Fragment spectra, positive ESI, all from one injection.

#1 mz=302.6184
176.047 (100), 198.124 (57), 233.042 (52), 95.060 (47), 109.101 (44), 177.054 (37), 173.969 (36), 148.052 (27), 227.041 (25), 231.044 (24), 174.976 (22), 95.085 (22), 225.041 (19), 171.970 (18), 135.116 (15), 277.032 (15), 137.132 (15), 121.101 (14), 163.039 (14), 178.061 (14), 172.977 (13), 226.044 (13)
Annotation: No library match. No formula scored well. Small ions: 95.085 C7H11+, 95.060 C5H7N2+. RT = 6.9 min

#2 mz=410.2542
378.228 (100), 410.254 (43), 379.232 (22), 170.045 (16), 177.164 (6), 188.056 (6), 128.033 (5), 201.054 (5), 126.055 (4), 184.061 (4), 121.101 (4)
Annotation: Assigned ions: 378.228 C21H32NO5+, 188.056 C7H10NO5+, 170.045 C7H8NO4+, 128.033 C5H6NO3+. Best ion formula, uncertain: C22H36NO6+. RT = 7.0 min

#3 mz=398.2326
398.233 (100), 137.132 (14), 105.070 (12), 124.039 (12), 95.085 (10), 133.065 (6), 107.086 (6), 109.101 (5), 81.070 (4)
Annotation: Assigned ions: 124.039 C6H6NO2+, 105.070 C8H9+. Best ion formula, uncertain: C24H32NO4+. RT = 7.2 min

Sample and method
Organism or sample type: Ircinia (sponge)
Study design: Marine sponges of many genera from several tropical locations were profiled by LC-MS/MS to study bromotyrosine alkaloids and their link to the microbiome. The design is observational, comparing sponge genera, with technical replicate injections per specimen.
Method: C18 reversed phase, positive ESI, Bruker ImpactII Qq-TOF
Setting: Solomon Islands
Material: frozen sponge tissue
Extract: dichloromethane-methanol (1:1)
Title: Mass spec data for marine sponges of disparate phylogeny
